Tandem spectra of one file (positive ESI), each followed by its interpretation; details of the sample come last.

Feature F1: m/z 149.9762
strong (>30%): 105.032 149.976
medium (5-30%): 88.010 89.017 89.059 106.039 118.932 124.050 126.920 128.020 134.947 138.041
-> No confident match or formula. It comes off at 86 s.

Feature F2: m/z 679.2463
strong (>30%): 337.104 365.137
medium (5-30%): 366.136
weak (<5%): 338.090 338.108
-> Tentative composition C35H35N8O5S+. A better scan would help confirm this. It comes off at 86 s.
Structure candidates for C35H34N8O5S [M+H]+, most likely first: 19% [C-]#[N+]C(=Cc1cc2c(s1)-c1ccc(N(C)CCOC(=O)NCc3ccc(COc4nc(N)nc5nc[nH]c45)cc3)cc1C2(C)C)C(=O)OC | 7% COC(=O)C(C#N)=Cc1cc2c(s1)-c1ccc(N(C)CCOC(=O)NCc3ccc(COc4nc(N)nc5nc[nH]c45)cc3)cc1C2(C)C | 74% not listed

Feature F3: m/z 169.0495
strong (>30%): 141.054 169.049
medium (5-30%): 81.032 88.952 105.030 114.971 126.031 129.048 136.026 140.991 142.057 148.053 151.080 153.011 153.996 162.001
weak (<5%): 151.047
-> Tentative composition C8H9O4+. It comes off at 90 s.

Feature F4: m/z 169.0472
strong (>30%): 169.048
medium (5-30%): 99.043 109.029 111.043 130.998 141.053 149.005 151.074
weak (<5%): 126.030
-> Tentative composition C6H10NaO4+. It comes off at 91 s.

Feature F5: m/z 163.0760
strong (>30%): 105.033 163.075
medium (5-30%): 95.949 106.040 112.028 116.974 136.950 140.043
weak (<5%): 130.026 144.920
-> Ion C10H11O2+, likely [M+H]+ of C10H10O2; structure open. A better scan would help confirm this. It comes off at 93 s.
Structure candidates for C10H10O2 [M+H]+, most likely first: 25% Benzoylacetone, CC(=O)CC(=O)c1ccccc1 | 10% Allyl benzoate, C=CCOC(=O)c1ccccc1 | 6% [6-(2-methoxyethenyl)cyclohexa-2,4-dien-1-ylidene]methanone, COC=CC1C=CC=CC1=C=O | 59% not listed
Assigned peaks: m/z 105.033 C7H5O+ loss of C3H6O | m/z 163.075 C10H11O2+ (precursor)

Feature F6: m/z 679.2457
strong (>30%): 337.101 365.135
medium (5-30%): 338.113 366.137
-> Unknown. It comes off at 96 s.

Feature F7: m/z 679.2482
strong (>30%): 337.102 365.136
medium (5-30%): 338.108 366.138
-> No annotation. It comes off at 99 s.

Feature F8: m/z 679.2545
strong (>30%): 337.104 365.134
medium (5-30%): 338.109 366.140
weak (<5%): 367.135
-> Ranked ion formulas (unconfirmed): C28H43N2O17+ (score 0.11, explains 86%). It comes off at 102 s.

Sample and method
Sample origin: Homo sapiens
Instrument: maXis
Preparation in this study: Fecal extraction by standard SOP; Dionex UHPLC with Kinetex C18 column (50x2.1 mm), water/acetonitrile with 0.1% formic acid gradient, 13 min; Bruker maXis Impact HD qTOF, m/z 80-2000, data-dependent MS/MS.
Sample: material: feces
Study: Danone fermentation study
